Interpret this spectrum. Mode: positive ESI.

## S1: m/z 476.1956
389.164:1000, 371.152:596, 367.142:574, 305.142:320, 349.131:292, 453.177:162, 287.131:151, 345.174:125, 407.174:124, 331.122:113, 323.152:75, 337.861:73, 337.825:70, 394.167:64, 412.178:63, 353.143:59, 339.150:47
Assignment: Unassigned. tR 385 s.

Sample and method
Sample origin: Podocarpus macrophyllus
Instrument: Orbitrap Fusion
Setting: botanical garden, adult live plants
Material: flower
Title: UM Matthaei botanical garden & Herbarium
